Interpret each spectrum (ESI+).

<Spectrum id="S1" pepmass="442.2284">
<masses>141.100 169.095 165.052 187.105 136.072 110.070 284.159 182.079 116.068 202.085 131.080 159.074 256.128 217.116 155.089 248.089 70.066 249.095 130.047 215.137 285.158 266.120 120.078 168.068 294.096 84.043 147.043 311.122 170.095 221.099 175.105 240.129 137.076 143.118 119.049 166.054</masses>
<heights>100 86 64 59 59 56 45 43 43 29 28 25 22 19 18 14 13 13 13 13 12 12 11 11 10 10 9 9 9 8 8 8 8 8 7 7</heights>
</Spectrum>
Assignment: Fragments with one fitting formula: 170.095 C12H12N+, 131.080 C5H11N2O2+, 116.068 C5H10NO2+, 84.043 C4H6NO+. Retention 44 s.

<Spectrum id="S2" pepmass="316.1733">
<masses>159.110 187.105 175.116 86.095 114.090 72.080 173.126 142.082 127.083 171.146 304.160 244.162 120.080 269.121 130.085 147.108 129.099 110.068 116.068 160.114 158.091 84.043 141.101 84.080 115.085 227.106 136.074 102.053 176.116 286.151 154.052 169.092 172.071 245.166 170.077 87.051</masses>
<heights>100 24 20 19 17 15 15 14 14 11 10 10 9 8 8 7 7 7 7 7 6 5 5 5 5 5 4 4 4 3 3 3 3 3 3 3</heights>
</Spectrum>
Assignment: Fragments with one fitting formula: 116.068 C5H10NO2+, 86.095 C5H12N+, 72.080 C4H10N+. Commonly read as 86.095 (leucine or isoleucine immonium), though other structures fit. Retention 137 s.

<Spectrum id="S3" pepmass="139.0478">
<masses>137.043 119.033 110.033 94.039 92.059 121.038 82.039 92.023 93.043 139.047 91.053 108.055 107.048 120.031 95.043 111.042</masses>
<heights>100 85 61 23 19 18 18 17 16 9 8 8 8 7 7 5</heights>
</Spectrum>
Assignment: Fragments with one fitting formula: 93.043 C5H5N2+. Retention 20 s.

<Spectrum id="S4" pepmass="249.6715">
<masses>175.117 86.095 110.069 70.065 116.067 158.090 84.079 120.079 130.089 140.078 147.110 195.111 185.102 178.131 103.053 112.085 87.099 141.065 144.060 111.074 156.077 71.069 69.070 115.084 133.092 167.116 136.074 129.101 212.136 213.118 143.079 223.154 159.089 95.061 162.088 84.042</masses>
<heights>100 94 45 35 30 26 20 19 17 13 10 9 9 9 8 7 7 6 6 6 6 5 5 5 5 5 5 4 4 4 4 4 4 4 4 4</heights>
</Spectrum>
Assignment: Not annotated. Retention 156 s.

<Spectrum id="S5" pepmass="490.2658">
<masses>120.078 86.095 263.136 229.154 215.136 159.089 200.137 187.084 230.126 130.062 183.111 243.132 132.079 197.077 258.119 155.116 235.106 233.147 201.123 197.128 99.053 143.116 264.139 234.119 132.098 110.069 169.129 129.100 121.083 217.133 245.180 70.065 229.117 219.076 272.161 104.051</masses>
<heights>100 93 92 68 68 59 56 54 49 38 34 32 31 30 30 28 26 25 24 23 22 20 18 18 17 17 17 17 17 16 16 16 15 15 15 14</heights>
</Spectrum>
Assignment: Ion C24H36N5O6+, likely [M+H]+ of C24H35N5O6; structure open. A better scan would help confirm this. Retention 218 s.
Peak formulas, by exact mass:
- 70.065 C4H8N+
- 86.095 C5H12N+
- 132.079 C9H10N+
- 143.116 C7H15N2O+
- 155.116 C8H15N2O+
- 159.089 C10H11N2+
- 183.111 C9H15N2O2+
- 187.084 C11H11N2O+
- 197.077 C8H11N3O3+•
- 200.137 C9H18N3O2+
- 201.123 C9H17N2O3+
- 215.136 C10H19N2O3+
- 219.076 C14H9N3+•
- 229.117 C10H17N2O4+
- 229.154 C11H21N2O3+
- 230.126 C13H16N3O+
- 233.147 C10H21N2O4+
- 235.106 C12H15N2O3+
- 243.132 C11H19N2O4+
- 258.119 C14H16N3O2+
- 263.136 C14H19N2O3+
- 272.161 C17H22NO2+

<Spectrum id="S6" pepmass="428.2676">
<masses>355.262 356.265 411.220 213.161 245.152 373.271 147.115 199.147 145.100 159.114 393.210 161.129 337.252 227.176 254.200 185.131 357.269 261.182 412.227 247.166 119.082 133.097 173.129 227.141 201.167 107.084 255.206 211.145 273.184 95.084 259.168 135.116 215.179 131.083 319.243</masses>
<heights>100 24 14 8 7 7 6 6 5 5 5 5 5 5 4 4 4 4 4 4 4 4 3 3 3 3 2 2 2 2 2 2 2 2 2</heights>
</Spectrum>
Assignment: Fragments with one fitting formula: 145.100 C11H13+. Retention 315 s.

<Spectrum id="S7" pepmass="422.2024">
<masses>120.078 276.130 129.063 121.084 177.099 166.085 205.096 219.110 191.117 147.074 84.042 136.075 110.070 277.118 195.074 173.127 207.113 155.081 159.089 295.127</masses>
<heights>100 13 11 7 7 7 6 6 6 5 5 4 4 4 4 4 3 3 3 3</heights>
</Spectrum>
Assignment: Ion C19H28N5O6+, likely [M+H]+ of C19H27N5O6; structure open. Retention 91 s.

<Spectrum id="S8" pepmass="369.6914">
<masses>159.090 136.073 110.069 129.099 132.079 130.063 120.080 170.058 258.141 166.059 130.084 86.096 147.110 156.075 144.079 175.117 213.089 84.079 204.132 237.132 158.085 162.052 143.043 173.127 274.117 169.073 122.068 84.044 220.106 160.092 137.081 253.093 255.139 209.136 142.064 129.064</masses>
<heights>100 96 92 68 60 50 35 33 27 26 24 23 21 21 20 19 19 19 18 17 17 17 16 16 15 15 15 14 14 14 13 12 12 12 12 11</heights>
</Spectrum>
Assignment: Fragments with one fitting formula: 159.090 C10H11N2+, 143.043 C5H7N2O3+, 142.064 C10H8N+, 132.079 C9H10N+, 129.064 C5H9N2O2+, 86.096 C5H12N+, 84.079 C5H10N+, 84.044 C4H6NO+. Commonly read as 159.090 (tryptophan immonium), 86.096 (leucine or isoleucine immonium), 84.079 (lysine or pipecolate immonium), though other structures fit. Retention 170 s.

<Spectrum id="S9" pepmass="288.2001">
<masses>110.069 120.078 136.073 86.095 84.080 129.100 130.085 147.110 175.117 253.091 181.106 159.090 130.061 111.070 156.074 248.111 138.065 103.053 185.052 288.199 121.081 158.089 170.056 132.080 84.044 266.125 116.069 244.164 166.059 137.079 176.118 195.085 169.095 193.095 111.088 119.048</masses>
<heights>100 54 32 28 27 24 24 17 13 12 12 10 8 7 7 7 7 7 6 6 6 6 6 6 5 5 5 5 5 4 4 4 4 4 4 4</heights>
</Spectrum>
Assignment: Fragments with one fitting formula: 86.095 C5H12N+, 84.080 C5H10N+, 84.044 C4H6NO+. Commonly read as 86.095 (leucine or isoleucine immonium), 84.080 (lysine or pipecolate immonium), though other structures fit. Retention 167 s.

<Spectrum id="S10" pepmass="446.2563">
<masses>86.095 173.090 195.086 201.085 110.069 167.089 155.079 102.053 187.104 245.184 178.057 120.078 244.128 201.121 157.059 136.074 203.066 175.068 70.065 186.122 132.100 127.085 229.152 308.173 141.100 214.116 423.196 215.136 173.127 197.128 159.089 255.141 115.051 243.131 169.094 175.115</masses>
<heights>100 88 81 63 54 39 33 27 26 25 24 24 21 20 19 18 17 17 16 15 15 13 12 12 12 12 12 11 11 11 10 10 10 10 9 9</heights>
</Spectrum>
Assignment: Fragments with one fitting formula: 157.059 C6H9N2O3+, 102.053 C4H8NO2+, 86.095 C5H12N+, 70.065 C4H8N+. Commonly read as 86.095 (leucine or isoleucine immonium), 70.065 (proline immonium), though other structures fit. Retention 188 s.

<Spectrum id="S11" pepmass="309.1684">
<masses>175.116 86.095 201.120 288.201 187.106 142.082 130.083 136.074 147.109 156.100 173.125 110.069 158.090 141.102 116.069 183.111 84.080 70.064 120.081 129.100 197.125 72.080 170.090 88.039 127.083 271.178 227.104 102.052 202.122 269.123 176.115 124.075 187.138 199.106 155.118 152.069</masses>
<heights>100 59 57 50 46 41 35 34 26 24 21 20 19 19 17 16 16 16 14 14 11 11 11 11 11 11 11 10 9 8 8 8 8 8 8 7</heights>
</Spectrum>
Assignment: Fragments with one fitting formula: 141.102 C7H13N2O+, 116.069 C5H10NO2+, 88.039 C3H6NO2+, 86.095 C5H12N+, 84.080 C5H10N+, 72.080 C4H10N+, 70.064 C4H8N+. Commonly read as 86.095 (leucine or isoleucine immonium), 84.080 (lysine or pipecolate immonium), 70.064 (proline immonium), though other structures fit. Retention 150 s.

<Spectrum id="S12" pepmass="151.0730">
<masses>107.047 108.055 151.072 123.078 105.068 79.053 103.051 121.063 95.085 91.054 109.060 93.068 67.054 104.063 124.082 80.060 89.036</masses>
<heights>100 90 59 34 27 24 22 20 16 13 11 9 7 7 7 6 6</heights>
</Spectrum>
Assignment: Ion formula probably C7H12NaO2+. Retention 273 s.

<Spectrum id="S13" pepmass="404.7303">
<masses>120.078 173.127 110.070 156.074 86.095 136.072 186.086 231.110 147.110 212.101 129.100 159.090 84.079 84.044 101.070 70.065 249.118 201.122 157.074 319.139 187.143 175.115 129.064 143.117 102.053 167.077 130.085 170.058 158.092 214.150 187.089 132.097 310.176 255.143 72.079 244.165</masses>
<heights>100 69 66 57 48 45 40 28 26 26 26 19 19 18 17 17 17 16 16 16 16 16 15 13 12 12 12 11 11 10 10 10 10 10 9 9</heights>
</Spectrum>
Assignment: Fragments with one fitting formula: 143.117 C7H15N2O+, 130.085 C6H12NO2+, 129.064 C5H9N2O2+, 102.053 C4H8NO2+, 101.070 C4H9N2O+, 86.095 C5H12N+, 84.079 C5H10N+, 84.044 C4H6NO+, 72.079 C4H10N+, 70.065 C4H8N+. Commonly read as 86.095 (leucine or isoleucine immonium), 84.079 (lysine or pipecolate immonium), 84.044 (glutamate or glutamine fragment), though other structures fit. Retention 175 s.

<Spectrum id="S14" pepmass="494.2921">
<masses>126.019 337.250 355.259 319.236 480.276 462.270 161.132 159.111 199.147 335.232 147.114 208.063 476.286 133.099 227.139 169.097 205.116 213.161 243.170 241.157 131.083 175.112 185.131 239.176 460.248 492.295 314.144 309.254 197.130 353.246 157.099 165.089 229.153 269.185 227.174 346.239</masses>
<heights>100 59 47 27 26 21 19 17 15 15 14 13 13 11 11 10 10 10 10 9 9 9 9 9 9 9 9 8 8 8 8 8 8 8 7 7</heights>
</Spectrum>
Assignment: Fragments with one fitting formula: 161.132 C12H17+. Retention 269 s.

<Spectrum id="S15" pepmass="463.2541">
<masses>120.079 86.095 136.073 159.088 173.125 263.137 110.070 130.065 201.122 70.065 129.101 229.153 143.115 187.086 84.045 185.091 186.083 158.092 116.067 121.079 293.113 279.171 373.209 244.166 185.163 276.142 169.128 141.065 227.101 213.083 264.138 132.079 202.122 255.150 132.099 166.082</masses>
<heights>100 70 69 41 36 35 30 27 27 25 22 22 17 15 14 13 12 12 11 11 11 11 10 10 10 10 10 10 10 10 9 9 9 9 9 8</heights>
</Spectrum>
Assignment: Fragments with one fitting formula: 132.079 C9H10N+, 130.065 C9H8N+, 86.095 C5H12N+, 84.045 C4H6NO+, 70.065 C4H8N+. Commonly read as 130.065 (indole methylene), 86.095 (leucine or isoleucine immonium), 70.065 (proline immonium), though other structures fit. Retention 204 s.

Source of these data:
Sample origin: Mus musculus
MS platform: impact
Preparation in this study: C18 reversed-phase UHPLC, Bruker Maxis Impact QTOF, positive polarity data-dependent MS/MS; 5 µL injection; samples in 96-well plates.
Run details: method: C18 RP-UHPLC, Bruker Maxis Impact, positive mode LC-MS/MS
Keywords: GNPS, Metabolomics, mus musculus
